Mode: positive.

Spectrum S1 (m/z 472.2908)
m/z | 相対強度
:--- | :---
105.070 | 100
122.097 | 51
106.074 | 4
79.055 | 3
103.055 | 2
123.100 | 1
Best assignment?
By mass alone: 122.097 C8H12N+, 105.070 C8H9+. Tentative formulas, best first: C24H42NO8+ 0.71. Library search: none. Energy setting: 27.5.

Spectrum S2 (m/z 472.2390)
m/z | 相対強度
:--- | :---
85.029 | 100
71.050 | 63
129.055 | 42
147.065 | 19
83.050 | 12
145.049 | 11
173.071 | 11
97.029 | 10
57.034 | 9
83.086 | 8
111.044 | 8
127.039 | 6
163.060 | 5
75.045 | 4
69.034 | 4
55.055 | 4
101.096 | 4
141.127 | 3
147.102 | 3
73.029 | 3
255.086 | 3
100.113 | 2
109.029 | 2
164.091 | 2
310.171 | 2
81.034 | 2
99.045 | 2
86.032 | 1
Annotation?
By mass alone: 163.060 C6H11O5+, 147.065 C6H11O4+, 129.055 C6H9O3+, 127.039 C6H7O3+, 111.044 C6H7O2+, 97.029 C5H5O2+, 85.029 C4H5O2+, 83.050 C5H7O+. No formula scored well. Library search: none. Energy setting: 27.5.

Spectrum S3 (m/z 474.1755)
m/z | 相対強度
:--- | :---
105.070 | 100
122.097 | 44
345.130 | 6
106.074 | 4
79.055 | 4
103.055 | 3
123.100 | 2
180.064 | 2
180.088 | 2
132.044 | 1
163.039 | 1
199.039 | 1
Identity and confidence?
By mass alone: 122.097 C8H12N+, 105.070 C8H9+. No formula scored well. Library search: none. Energy setting: 27.5.

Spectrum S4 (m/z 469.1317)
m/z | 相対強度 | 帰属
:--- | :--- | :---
469.131 | 100 | C19H26NaO12+ precursor
137.060 | 11 | C8H9O2+
317.084 | 10 | C11H18NaO9+
139.112 | 8 | C9H15O+
57.034 | 5 | C3H5O+
140.115 | 4 | 
277.107 | 3 | C15H17O5+
163.076 | 3 | C10H11O2+
131.049 | 2 | C9H7O+
151.075 | 2 | C9H11O2+
69.034 | 2 | C4H5O+
85.029 | 2 | C4H5O2+
121.101 | 2 | C9H13+
147.044 | 2 | C9H7O2+
175.075 | 2 | C11H11O2+
145.065 | 2 | C10H9O+
161.060 | 2 | C10H9O2+
187.076 | 2 | C12H11O2+
177.055 | 1 | C10H9O3+
177.091 | 1 | C11H13O2+
97.029 | 1 | C5H5O2+
117.070 | 1 | C9H9+
201.091 | 1 | C13H13O2+
217.087 | 1 | C13H13O3+
81.071 | 1 | C6H9+
103.055 | 1 | C8H7+
122.105 | 1 | 
175.037 | 1 | C8H8NaO3+
Best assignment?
Best ion formula, uncertain: C19H26NaO12+. Energy setting: 27.5.

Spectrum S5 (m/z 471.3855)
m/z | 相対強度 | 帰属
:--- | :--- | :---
95.086 | 100 | C7H11+
107.086 | 98 | C8H11+
121.101 | 81 | C9H13+
119.086 | 76 | C9H11+
93.070 | 68 | C7H9+
81.071 | 61 | C6H9+
133.101 | 58 | C10H13+
105.070 | 50 | C8H9+
109.102 | 48 | C8H13+
187.036 | 39 | 
135.117 | 38 | C10H15+
147.117 | 37 | C11H15+
67.055 | 37 | C5H7+
113.096 | 35 | C7H13O+
123.117 | 34 | C9H15+
161.133 | 32 | C12H17+
149.133 | 31 | C11H17+
69.071 | 31 | C5H9+
188.040 | 30 | 
79.055 | 30 | C6H7+
55.055 | 25 | C4H7+
175.148 | 23 | C13H19+
453.375 | 22 | C31H49O2+ (H2O lost)
91.055 | 21 | C7H7+
159.117 | 20 | C12H15+
141.127 | 20 | C9H17O+
145.101 | 19 | C11H13+
173.133 | 16 | C13H17+
Annotation?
Likely formula C31H50O3 ([M+H]+, ion C31H51O3+). Energy setting: 27.5.

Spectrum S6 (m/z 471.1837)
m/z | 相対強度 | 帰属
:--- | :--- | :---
471.184 | 100 | C20H32NaO11+ precursor
234.086 | 17 | C11H15NaO4+•
100.113 | 15 | 
185.042 | 5 | C6H10NaO5+
113.021 | 4 | C3H6NaO3+
182.154 | 4 | 
219.063 | 3 | C10H12NaO4+
210.149 | 3 | 
259.078 | 3 | C9H16NaO7+
441.175 | 2 | C19H30NaO10+ (CH2O lost)
55.055 | 2 | C4H7+
83.086 | 2 | C6H11+
95.011 | 2 | C3H4NaO2+
189.053 | 2 | C9H10NaO3+
112.014 | 2 | 
96.019 | 1 | 
209.165 | 1 | 
235.093 | 1 | 
201.037 | 1 | C6H10NaO6+
277.105 | 1 | C13H18NaO5+
83.011 | 1 | C2H4NaO2+
128.070 | 1 | 
157.048 | 1 | C5H10NaO4+
203.053 | 1 | C6H12NaO6+
111.045 | 1 | C6H7O2+
224.901 | 1 | 
245.187 | 1 | C15H26NaO+
309.132 | 1 | C14H22NaO6+
Annotation?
Best ion formula, uncertain: C20H32NaO11+. The call may need more than this one scan. Energy setting: 27.5.
Possible structures for C20H32O11 [M+Na]+ (probability): COc1cc(OC(CO)COC2OC(CO)C(O)C(O)C2O)c(OC)cc1CCCO, p=0.14; COc1cc(CCCO)cc(OC)c1OC(CO)COC1OC(CO)C(O)C(O)C1O (in silico), p=0.08; not listed, p=0.78

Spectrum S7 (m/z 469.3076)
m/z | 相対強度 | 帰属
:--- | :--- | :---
469.308 | 100 | C26H46O5P+ precursor
203.011 | 67 | C7H8O5P+
95.086 | 8 | C7H11+
109.101 | 5 | C8H13+
107.085 | 4 | C8H11+
67.055 | 4 | C5H7+
81.071 | 3 | C6H9+
121.101 | 3 | C9H13+
200.246 | 3 | 
105.070 | 3 | C8H9+
52.074 | 3 | 
169.816 | 3 | 
352.296 | 3 | 
84.119 | 2 | 
161.086 | 2 | 
What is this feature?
[M+H]+ of C26H45O5P; probably CC(C)CCCC(C)CCCC(C)CCCC1(C)CCc2cc(OP(=O)(O)O)ccc2O1 or a near isomer. Likely class: Prenol lipids. Energy setting: 27.5.
Possible structures for C26H45O5P [M+H]+ (probability): CC(C)CCCC(C)CCCC(C)CCCC1(C)CCc2cc(OP(=O)(O)O)ccc2O1, p=0.71; not listed, p=0.29

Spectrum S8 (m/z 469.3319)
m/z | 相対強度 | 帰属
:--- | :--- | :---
95.086 | 100 | C7H11+
107.086 | 88 | C8H11+
81.071 | 75 | C6H9+
119.086 | 72 | C9H11+
105.070 | 69 | C8H9+
121.101 | 65 | C9H13+
145.101 | 65 | C11H13+
93.071 | 61 | C7H9+
133.101 | 60 | C10H13+
469.329 | 52 | C30H45O4+ precursor
67.055 | 45 | C5H7+
159.117 | 42 | C12H15+
173.133 | 39 | C13H17+
131.086 | 36 | C10H11+
433.309 | 35 | 
79.055 | 32 | C6H7+
157.102 | 31 | C12H13+
55.055 | 30 | C4H7+
69.071 | 29 | C5H9+
143.086 | 27 | C11H11+
187.148 | 27 | C14H19+
89.060 | 27 | 
171.117 | 27 | C13H15+
91.055 | 26 | C7H7+
109.101 | 25 | C8H13+
147.117 | 25 | C11H15+
135.117 | 24 | C10H15+
451.318 | 22 | 
Identity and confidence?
Likely formula C30H44O4 ([M+H]+, ion C30H45O4+). Likely class: Prenol lipids. Energy setting: 27.5.

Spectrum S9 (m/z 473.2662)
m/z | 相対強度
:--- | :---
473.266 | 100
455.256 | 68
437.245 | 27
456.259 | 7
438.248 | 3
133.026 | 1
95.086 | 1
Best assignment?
Neutral losses: H2O to 455.256, 2 H2O to 437.245. Tentative formulas, best first: C29H38NaO4+ 0.49. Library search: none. Energy setting: 27.5.

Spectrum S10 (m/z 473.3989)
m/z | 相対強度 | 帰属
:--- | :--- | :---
95.086 | 100 | C7H11+
109.102 | 90 | C8H13+
121.101 | 82 | C9H13+
107.086 | 80 | C8H11+
81.071 | 75 | C6H9+
135.117 | 67 | C10H15+
93.070 | 62 | C7H9+
119.086 | 54 | C9H11+
133.101 | 54 | C10H13+
123.117 | 41 | C9H15+
69.071 | 41 | C5H9+
147.117 | 40 | C11H15+
149.132 | 38 | C11H17+
105.070 | 37 | C8H9+
455.393 | 36 | 
67.055 | 34 | C5H7+
203.179 | 32 | C15H23+
159.117 | 27 | C12H15+
161.133 | 27 | C12H17+
55.055 | 25 | C4H7+
79.055 | 25 | C6H7+
145.101 | 25 | C11H13+
83.086 | 21 | C6H11+
175.148 | 20 | C13H19+
91.055 | 19 | C7H7+
163.148 | 19 | C12H19+
189.164 | 18 | C14H21+
217.195 | 17 | C16H25+
Identity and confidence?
Likely formula C31H52O3 ([M+H]+, ion C31H53O3+). Energy setting: 27.5.

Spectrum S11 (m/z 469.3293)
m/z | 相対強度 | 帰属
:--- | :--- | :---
187.037 | 100 | C9H8NaO3+
469.328 | 46 | C28H46NaO4+ precursor
83.050 | 7 | C5H7O+
55.055 | 7 | C4H7+
95.086 | 5 | C7H11+
107.086 | 5 | C8H11+
109.102 | 5 | C8H13+
81.071 | 5 | C6H9+
105.070 | 4 | C8H9+
67.055 | 4 | C5H7+
119.086 | 4 | 
93.071 | 4 | 
121.101 | 4 | 
188.040 | 4 | 
145.101 | 3 | 
69.071 | 3 | 
133.101 | 3 | 
131.086 | 3 | 
228.063 | 3 | 
159.117 | 2 | 
173.133 | 2 | 
147.117 | 2 | 
83.086 | 2 | 
91.055 | 2 | 
171.117 | 2 | 
305.281 | 2 | 
135.117 | 2 | 
157.101 | 2 | 
What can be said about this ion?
Best ion formula, uncertain: C28H46NaO4+. Energy setting: 27.5.

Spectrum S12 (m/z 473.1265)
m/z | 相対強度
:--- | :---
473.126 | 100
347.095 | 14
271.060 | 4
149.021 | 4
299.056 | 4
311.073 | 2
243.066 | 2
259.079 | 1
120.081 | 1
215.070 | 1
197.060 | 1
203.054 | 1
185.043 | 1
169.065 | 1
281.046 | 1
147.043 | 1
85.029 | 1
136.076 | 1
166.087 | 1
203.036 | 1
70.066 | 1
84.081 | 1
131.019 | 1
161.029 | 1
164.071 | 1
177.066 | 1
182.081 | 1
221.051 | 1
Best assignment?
Neutral losses: C12H20O10 to 149.021. By mass alone: 120.081 C8H10N+. No formula scored well. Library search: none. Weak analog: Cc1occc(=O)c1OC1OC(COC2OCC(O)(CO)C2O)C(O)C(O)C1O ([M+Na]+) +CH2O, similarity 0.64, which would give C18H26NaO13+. Energy setting: 27.5.

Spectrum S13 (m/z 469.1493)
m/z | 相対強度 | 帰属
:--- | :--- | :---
369.097 | 100 | C20H17O7+
327.086 | 96 | C18H15O6+
83.050 | 48 | C5H7O+
55.055 | 47 | C4H7+
315.050 | 44 | C16H11O7+
95.086 | 31 | C7H11+
397.091 | 26 | C21H17O8+ (C4H8O lost)
267.065 | 24 | C16H11O4+
298.048 | 22 | C16H10O6+•
107.086 | 21 | C8H11+
105.070 | 20 | C8H9+
93.070 | 19 | C7H9+
119.086 | 19 | C9H11+
81.071 | 17 | C6H9+
145.101 | 17 | C11H13+
133.101 | 16 | C10H13+
121.102 | 15 | C9H13+
91.055 | 13 | C7H7+
239.070 | 12 | C15H11O3+
109.102 | 12 | C8H13+
326.077 | 12 | 
67.055 | 12 | C5H7+
157.101 | 11 | C12H13+
159.117 | 11 | C12H15+
297.076 | 11 | C17H13O5+
131.086 | 10 | C10H11+
269.080 | 10 | 
147.117 | 10 | C11H15+
What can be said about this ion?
Best ion formula, uncertain: C25H25O9+. Energy setting: 27.5.

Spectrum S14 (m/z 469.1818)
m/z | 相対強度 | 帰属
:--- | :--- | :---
191.081 | 100 | C10H11N2O2+
307.129 | 32 | C15H19N2O5+
325.139 | 30 | C15H21N2O6+
81.034 | 27 | C5H5O+
173.071 | 11 | C10H9N2O+
69.034 | 11 | C4H5O+
175.087 | 11 | C10H11N2O+
109.029 | 10 | C6H5O2+
147.092 | 10 | C9H11N2+
99.045 | 10 | C5H7O2+
415.149 | 9 | C21H23N2O7+ (3 H2O lost)
289.118 | 9 | C15H17N2O4+
433.161 | 9 | C21H25N2O8+ (2 H2O lost)
104.107 | 8 | C5H14NO+
451.171 | 8 | C21H27N2O9+ (H2O lost)
331.129 | 8 | C17H19N2O5+
184.073 | 8 | 
71.050 | 6 | C4H7O+
349.139 | 6 | C17H21N2O6+
397.140 | 5 | C21H21N2O6+ (H8O4 lost)
83.050 | 5 | C5H7O+
145.076 | 5 | C9H9N2+
86.097 | 5 | C5H12N+
53.039 | 4 | C4H5+
192.085 | 4 | 
118.065 | 3 | 
125.000 | 3 | 
389.171 | 3 | 
What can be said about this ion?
Best ion formula, uncertain: C21H29N2O10+. Energy setting: 27.5.

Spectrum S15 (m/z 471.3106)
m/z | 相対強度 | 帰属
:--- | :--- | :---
153.055 | 100 | C8H9O3+
95.086 | 63 | C7H11+
93.071 | 46 | C7H9+
107.086 | 43 | C8H11+
121.101 | 34 | C9H13+
317.174 | 34 | 
221.117 | 33 | C13H17O3+
105.070 | 32 | C8H9+
81.071 | 27 | C6H9+
119.086 | 26 | C9H11+
147.118 | 24 | C11H15+
97.065 | 23 | C6H9O+
435.285 | 22 | 
67.055 | 22 | C5H7+
91.055 | 22 | C7H7+
167.071 | 22 | C9H11O3+
109.102 | 21 | C8H13+
79.055 | 21 | C6H7+
123.117 | 19 | C9H15+
133.102 | 19 | C10H13+
69.071 | 19 | C5H9+
393.278 | 19 | 
145.101 | 18 | C11H13+
161.133 | 17 | C12H17+
143.086 | 17 | C11H11+
249.113 | 16 | C14H17O4+
235.170 | 16 | C15H23O2+
135.117 | 16 | C10H15+
Annotation?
Best ion formula, uncertain: C29H43O5+. Energy setting: 27.5.

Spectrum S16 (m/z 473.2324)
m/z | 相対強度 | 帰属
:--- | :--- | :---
473.232 | 100 | C30H33O5+ precursor
83.050 | 22 | C5H7O+
455.221 | 11 | C30H31O4+ (H2O lost)
111.044 | 11 | C6H7O2+
155.085 | 9 | C12H11+
55.055 | 6 | C4H7+
427.227 | 5 | C29H31O3+ (CH2O2 lost)
91.055 | 5 | C7H7+
231.117 | 5 | C18H15+
313.157 | 5 | 
69.038 | 4 | 
195.081 | 4 | C14H11O+
257.133 | 4 | C20H17+
193.101 | 4 | C15H13+
445.238 | 4 | C29H33O4+ (CO lost)
93.071 | 4 | C7H9+
271.148 | 4 | C21H19+
245.133 | 4 | C19H17+
219.116 | 4 | C17H15+
285.164 | 4 | C22H21+
105.070 | 3 | C8H9+
179.085 | 3 | C14H11+
273.128 | 3 | C20H17O+
167.085 | 3 | C13H11+
299.143 | 3 | C22H19O+
173.096 | 3 | C12H13O+
197.096 | 3 | C14H13O+
149.096 | 3 | C10H13O+
Best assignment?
Best ion formula, uncertain: C30H33O5+. Energy setting: 27.5.

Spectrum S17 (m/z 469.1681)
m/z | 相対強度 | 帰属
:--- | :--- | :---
469.168 | 100 | C20H30NaO11+ precursor
232.071 | 19 | C11H13NaO4+•
185.042 | 7 | C6H10NaO5+
113.021 | 4 | C3H6NaO3+
259.078 | 3 | 
438.150 | 3 | C19H27NaO10+•
95.011 | 3 | C3H4NaO2+
439.155 | 3 | 
275.089 | 2 | C13H16NaO5+
112.013 | 2 | 
217.047 | 2 | C10H10NaO4+
233.074 | 2 | 
83.011 | 1 | C2H4NaO2+
96.019 | 1 | 
201.037 | 1 | C6H10NaO6+
123.044 | 1 | C7H7O2+
203.053 | 1 | C6H12NaO6+
307.117 | 1 | 
155.997 | 1 | 
344.834 | 1 | 
54.957 | 1 | 
81.907 | 1 | 
264.223 | 1 | 
Identity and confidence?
[M+Na]+ of C20H30O11; a weak lead is COc1cc(C=CCO)cc(OC)c1OC(CO)COC1OC(CO)C(O)C(O)C1O or something close to it. Likely class: Organooxygen compounds. Energy setting: 27.5.
Possible structures for C20H30O11 [M+Na]+ (probability): COc1cc(C=CCO)cc(OC)c1OC(CO)COC1OC(CO)C(O)C(O)C1O, p=0.65; not listed, p=0.35

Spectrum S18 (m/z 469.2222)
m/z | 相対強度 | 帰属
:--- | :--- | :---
469.222 | 100 | C27H33O7+ precursor
451.211 | 76 | 
423.216 | 58 | C26H31O5+ (CH2O2 lost)
407.221 | 35 | C26H31O4+ (CH2O3 lost)
155.086 | 24 | C12H11+
109.065 | 20 | C7H9O+
405.205 | 19 | 
425.232 | 19 | C26H33O5+ (CO2 lost)
81.071 | 17 | C6H9+
231.117 | 17 | C18H15+
249.127 | 15 | C18H17O+
233.133 | 15 | C18H17+
137.060 | 14 | C8H9O2+
251.143 | 13 | C18H19O+
167.086 | 12 | C13H11+
195.117 | 11 | C15H15+
181.101 | 11 | C14H13+
97.065 | 11 | C6H9O+
179.086 | 11 | C14H11+
193.101 | 10 | C15H13+
173.096 | 10 | C12H13O+
207.117 | 10 | C16H15+
157.101 | 9 | C12H13+
91.055 | 9 | C7H7+
221.133 | 9 | C17H17+
279.174 | 9 | C20H23O+
105.070 | 9 | C8H9+
169.101 | 9 | C13H13+
Which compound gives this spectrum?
Composition C27H33O7+; not identified further. Energy setting: 27.5.

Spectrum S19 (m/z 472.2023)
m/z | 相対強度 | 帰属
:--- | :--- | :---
143.070 | 100 | C7H11O3+
59.050 | 43 | C3H7O+
161.081 | 39 | C7H13O4+
69.034 | 27 | C4H5O+
133.050 | 26 | C5H9O4+
97.029 | 23 | C5H5O2+
115.039 | 23 | C5H7O3+
115.076 | 21 | C6H11O2+
85.029 | 20 | C4H5O2+
87.045 | 19 | C4H7O2+
129.055 | 18 | C6H9O3+
55.055 | 8 | C4H7+
57.034 | 8 | C3H5O+
101.060 | 7 | C5H9O2+
150.076 | 6 | C5H12NO4+
73.066 | 4 | 
83.050 | 3 | 
145.050 | 3 | 
180.087 | 3 | 
144.074 | 2 | 
127.039 | 2 | 
312.128 | 1 | 
73.029 | 1 | 
109.029 | 1 | 
103.040 | 1 | 
61.029 | 1 | 
81.034 | 1 | 
259.083 | 1 | 
Identity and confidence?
Likely formula C18H30O13 ([M+NH4]+, ion C18H34NO13+). Energy setting: 27.5.

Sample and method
Species named by the depositors: Schisandra chinensis
Instrument: Q Exactive
Project: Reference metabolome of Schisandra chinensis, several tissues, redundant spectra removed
